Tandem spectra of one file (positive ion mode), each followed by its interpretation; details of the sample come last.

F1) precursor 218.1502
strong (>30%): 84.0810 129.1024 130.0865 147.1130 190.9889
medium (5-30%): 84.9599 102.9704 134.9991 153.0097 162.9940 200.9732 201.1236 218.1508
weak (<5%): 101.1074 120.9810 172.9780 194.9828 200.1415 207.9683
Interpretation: Ion formula probably C9H20N3O3+. Another ion of the same compound would help confirm this. Estimated probability 0.85. RT 52 s.
Peaks: 84.0810: C5H10N+; 101.1074: C5H13N2+; 129.1024: C6H13N2O+ loss of C3H7NO2; 130.0865: C6H12NO2+ loss of C3H8N2O; 147.1130: C6H15N2O2+ loss of C3H5NO; 201.1236: C9H17N2O3+ loss of NH3; 218.1508: C9H20N3O3+ precursor

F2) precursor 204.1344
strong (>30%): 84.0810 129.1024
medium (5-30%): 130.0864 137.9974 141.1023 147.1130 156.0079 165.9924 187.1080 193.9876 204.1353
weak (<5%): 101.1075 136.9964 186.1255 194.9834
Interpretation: Likely GK dipeptide, NCCCCC(NC(=O)CN)C(=O)O or a close isomer (C8H17N3O3, [M+H]+). Estimated probability 0.73. RT 53 s.
Possible structures for C8H17N3O3 [M+H]+ (probability): GK dipeptide, NCCCCC(NC(=O)CN)C(=O)O 0.73; none of these 0.27
Peaks: 84.0810: C5H10N+; 129.1024: C6H13N2O+ loss of C2H5NO2; 130.0864: C6H12NO2+ loss of C2H6N2O; 141.1023: C7H13N2O+ loss of CH5NO2; 147.1130: C6H15N2O2+ loss of C2H3NO; 187.1080: C8H15N2O3+ loss of NH3; 204.1353: C8H18N3O3+ precursor

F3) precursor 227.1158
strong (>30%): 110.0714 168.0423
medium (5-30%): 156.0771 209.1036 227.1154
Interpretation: The ion is C9H20KN2O2+. Another ion of the same compound would help confirm this. RT 59 s.

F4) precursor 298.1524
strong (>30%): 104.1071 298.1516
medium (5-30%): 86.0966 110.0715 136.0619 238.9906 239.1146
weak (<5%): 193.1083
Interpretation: Small ions: 136.0619 C5H6N5+, 110.0715 C5H8N3+, 104.1071 C5H14NO+, 86.0966 C5H12N+. No confident formula. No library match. RT 66 s.

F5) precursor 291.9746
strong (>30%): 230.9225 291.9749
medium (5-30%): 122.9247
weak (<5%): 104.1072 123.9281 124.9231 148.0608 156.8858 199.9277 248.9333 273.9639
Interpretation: Reads as inorganic or metal-containing ion. Estimated probability 0.80. RT 66 s.

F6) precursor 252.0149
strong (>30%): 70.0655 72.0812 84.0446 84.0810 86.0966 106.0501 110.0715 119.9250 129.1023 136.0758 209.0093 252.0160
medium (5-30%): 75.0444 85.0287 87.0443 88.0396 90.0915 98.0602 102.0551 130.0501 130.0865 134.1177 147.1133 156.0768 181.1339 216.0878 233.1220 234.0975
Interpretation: Mass differences fit HNCO to 209.0093. No confident formula. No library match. RT 67 s.

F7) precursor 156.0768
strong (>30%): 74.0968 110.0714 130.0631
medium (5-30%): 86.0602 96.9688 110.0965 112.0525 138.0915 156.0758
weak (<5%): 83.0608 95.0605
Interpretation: The ion is C6H10N3O2+. RT 67 s.

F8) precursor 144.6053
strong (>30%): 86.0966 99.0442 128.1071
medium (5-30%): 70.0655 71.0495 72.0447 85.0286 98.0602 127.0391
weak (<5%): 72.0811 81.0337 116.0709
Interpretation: No confident formula. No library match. RT 71 s.

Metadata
Organism: Solanum lycopersicum
Acquired on: Q Exactive
Material: Endocarp
Method: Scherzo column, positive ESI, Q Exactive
Extract: methanol-water (1:1)
Title: Tomato Endophyte Positive Mode
Repository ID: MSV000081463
